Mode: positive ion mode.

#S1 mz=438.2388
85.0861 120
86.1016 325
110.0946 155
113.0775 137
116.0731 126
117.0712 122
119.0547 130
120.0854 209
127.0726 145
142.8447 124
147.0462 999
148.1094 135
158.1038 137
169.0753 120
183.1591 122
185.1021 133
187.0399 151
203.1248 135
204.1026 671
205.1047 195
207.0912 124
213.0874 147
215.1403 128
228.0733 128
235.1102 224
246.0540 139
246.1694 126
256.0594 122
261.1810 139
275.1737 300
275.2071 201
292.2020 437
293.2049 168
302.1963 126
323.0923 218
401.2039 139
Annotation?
Best ion formula, uncertain: C25H32N3O4+. RT = 221 s

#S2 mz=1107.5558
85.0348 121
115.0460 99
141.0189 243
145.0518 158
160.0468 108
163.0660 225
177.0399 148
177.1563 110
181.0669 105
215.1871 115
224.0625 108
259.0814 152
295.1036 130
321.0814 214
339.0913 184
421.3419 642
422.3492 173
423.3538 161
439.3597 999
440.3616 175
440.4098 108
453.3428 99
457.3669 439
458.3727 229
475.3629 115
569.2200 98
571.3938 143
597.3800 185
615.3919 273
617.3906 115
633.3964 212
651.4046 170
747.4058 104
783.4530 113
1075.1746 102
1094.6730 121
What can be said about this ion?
[M+H]+ of C53H86O24; a weak lead is Soyasaponin A2, CC1(C)CC2C3=CCC4C5(C)CCC(OC6OC(C(=O)O)C(O)C(O)C6OC6OC(CO)C(O)C(O)C6O)C(C)(CO)C5CCC4(C)C3(C)CCC2(C)C(OC2OCC(O)C(OC3OC(CO)C(O)C(O)C3O)C2O)C1O or something close to it. RT = 252 s.
Fragment ions: 141.0189 C6H5O4+; 177.0399 C6H9O6+; 259.0814 C11H15O7+; 295.1036 C11H19O9+; 321.0814 C12H17O10+; 339.0913 C12H19O11+; 439.3597 C30H47O2+; 453.3428 C23H49O8+; 457.3669 C30H49O3+; 458.3727 C30H50O3+•; 475.3629 C26H51O7+; 617.3906 C32H57O11+; 633.3964 C36H57O9+; 783.4530 C41H67O14+
Candidates for C53H86O24 [M+H]+, with the chance of each: Soyasaponin A2, CC1(C)CC2C3=CCC4C5(C)CCC(OC6OC(C(=O)O)C(O)C(O)C6OC6OC(CO)C(O)C(O)C6O)C(C)(CO)C5CCC4(C)C3(C)CCC2(C)C(OC2OCC(O)C(OC3OC(CO)C(O)C(O)C3O)C2O)C1O, p=51%; CC1(C)CC2C3=CCC4C5(C)CCC(OC6OC(C(=O)O)C(O)C(O)C6OC6OC(CO)C(O)C(O)C6OC6OC(CO)C(O)C(O)C6O)C(C)(CO)C5CCC4(C)C3(C)CCC2(C)C(OC2OCC(O)C(O)C2O)C1O, p=6%; CC1(C)CC2C3=CCC4C5(C)CCC(OC6OC(C(=O)O)C(O)C(O)C6OC6OC(CO)C(O)C(O)C6O)C(C)(CO)C5CCC4(C)C3(C)CCC2(C)C(OC2OCC(O)C(O)C2OC2OC(CO)C(O)C(O)C2O)C1O, p=5%; not listed, p=38%

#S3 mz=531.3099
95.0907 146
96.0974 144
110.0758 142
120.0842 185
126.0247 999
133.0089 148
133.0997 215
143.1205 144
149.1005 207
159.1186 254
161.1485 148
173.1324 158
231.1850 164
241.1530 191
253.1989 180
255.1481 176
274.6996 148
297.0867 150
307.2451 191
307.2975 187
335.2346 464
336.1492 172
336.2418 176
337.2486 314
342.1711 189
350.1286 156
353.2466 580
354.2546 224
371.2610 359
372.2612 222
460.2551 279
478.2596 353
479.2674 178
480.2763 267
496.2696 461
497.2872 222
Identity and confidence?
Ion C26H47N2O7S+, likely [M+NH4]+ of C26H43NO7S; structure open. Class: Steroids and steroid derivatives. RT = 273 s.
Fragment ions: 120.0842 C5H14NS+; 126.0247 C5H6N2S+•; 173.1324 C13H17+; 231.1850 C15H23N2+; 253.1989 C16H29S+; 255.1481 C16H19N2O+; 307.2451 C20H35S+; 336.1492 C14H26NO6S+ loss of C12H21NO; 336.2418 C19H32N2O3+•; 337.2486 C19H33N2O3+ loss of C7H14O4S; 350.1286 C14H24NO7S+ loss of C12H23N; 354.2546 C24H34O2+•; 371.2610 C21H39O3S+ loss of C5H8N2O4; 478.2596 C26H40NO5S+ loss of 2 H2O + NH3; 479.2674 C26H41NO5S+•
Candidates for C26H43NO7S [M+NH4]+, with the chance of each: 7-oxo-taurodeoxycholate, CC(CCC(=O)NCCS(=O)(=O)O)C1CCC2C3C(=O)CC4CC(O)CCC4(C)C3CC(O)C12C, p=13%; not listed, p=87%

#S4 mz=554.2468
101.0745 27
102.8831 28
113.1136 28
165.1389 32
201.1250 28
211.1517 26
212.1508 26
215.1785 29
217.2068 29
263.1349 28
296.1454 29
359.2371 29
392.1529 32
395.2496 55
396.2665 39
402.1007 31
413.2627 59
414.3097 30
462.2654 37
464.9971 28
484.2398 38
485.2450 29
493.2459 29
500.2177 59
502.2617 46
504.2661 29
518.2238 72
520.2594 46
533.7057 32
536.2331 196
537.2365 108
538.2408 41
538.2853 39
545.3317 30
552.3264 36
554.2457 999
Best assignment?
Precursor loses H2S to 520.2594, 3 H2O to 500.2177. Fragments with one fitting formula: 165.1389 C10H17N2+. RT = 287 s

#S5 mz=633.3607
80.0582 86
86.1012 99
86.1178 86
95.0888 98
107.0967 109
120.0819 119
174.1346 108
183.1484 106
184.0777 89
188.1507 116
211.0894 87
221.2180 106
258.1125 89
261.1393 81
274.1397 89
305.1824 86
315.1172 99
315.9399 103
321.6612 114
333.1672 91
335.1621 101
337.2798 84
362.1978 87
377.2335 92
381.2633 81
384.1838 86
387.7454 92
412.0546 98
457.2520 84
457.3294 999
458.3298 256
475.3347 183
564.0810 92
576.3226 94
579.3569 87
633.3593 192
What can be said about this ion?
Precursor loses C6H8O6 to 457.3294. Fragments with one fitting formula: 174.1346 C6H16N5O+. RT = 384 s

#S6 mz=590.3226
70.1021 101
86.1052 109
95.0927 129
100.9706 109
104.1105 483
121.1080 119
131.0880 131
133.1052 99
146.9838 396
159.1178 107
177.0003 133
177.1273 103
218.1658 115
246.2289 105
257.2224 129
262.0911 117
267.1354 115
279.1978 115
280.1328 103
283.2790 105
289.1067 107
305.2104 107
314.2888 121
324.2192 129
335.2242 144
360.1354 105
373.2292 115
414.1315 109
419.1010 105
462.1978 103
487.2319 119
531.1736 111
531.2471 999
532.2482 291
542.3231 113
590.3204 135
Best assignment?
The ion is C30H50NNaO7P+. This scan alone may not settle the call. RT = 397 s

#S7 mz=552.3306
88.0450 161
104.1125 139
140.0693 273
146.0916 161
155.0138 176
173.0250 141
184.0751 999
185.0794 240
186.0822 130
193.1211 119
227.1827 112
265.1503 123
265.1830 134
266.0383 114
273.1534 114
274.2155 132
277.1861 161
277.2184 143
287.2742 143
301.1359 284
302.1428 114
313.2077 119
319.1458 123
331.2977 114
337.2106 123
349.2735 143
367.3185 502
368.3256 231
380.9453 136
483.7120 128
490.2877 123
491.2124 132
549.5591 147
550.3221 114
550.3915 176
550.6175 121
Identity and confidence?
Best ion formula, uncertain: C26H51NO9P+. This scan alone may not settle the call. RT = 451 s

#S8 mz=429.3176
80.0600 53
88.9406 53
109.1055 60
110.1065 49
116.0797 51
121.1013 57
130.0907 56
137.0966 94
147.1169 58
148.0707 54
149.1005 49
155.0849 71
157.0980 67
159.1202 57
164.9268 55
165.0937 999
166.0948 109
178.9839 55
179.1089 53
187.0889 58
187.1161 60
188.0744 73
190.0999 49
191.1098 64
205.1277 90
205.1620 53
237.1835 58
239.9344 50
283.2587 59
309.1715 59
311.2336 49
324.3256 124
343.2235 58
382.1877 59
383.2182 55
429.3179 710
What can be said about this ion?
Fragments with one fitting formula: 155.0849 C12H11+, 147.1169 C11H15+, 137.0966 C9H13O+, 121.1013 C9H13+. RT = 467 s

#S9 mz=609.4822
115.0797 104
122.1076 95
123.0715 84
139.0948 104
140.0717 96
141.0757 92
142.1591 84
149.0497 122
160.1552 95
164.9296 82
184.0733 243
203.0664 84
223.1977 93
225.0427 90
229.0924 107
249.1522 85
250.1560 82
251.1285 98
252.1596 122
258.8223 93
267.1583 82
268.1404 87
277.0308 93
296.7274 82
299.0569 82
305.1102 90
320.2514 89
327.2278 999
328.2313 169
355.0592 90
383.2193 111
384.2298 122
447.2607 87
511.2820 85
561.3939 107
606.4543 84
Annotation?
Fragments with one fitting formula: 160.1552 C6H18N5+, 142.1591 C9H20N+. RT = 552 s

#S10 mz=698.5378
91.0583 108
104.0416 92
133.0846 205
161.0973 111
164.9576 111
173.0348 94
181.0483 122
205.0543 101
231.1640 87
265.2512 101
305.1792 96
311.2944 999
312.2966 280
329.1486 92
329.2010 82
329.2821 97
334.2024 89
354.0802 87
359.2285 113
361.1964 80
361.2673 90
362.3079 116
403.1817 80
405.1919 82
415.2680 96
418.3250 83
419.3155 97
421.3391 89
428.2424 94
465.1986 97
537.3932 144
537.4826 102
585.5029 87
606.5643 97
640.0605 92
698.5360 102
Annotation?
Best ion formula, uncertain: C36H76NO11+. This scan alone may not settle the call. RT = 576 s

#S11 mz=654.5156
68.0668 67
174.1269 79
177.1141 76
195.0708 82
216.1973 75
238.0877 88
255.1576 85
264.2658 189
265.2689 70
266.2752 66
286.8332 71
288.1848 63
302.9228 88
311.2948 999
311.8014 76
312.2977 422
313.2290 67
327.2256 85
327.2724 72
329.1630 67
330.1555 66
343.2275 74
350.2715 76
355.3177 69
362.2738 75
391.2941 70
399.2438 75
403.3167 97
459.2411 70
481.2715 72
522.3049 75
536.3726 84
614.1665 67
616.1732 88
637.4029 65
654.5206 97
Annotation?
Best ion formula, uncertain: C34H72NO10+. RT = 579 s.
Fragment ions: 174.1269 C12H16N+; 255.1576 C14H23O4+; 311.2948 C20H39O2+; 343.2275 C22H31O3+; 654.5206 precursor
Candidates for C34H68O10 [M+NH4]+, with the chance of each: CCCCCCCCCCCCCCCCCC(=O)OCCOCCOCCOCCOCCOCCOCCOCCO, p=39%; not listed, p=61%

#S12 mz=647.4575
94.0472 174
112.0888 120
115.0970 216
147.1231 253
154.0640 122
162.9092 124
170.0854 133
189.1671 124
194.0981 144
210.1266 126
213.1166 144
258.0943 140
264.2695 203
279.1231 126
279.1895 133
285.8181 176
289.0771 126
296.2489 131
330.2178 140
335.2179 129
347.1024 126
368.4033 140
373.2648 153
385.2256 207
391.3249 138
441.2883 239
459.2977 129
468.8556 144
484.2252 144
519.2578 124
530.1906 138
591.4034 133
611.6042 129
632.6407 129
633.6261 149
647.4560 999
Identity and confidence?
Best ion formula, uncertain: C42H64O3P+. This spectrum alone may not be enough to confirm it. Much of the strong signal is not assigned to this ion. RT = 614 s

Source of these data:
Source: Mus musculus
Mass spectrometer: maXis
Extract: ethanol-water (9:1)
Method: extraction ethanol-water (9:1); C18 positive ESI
Genotype: germ free
Health: healthy
Sex: female
Study: 3D Germ Free and Specific Pathogen Free Mice
Repository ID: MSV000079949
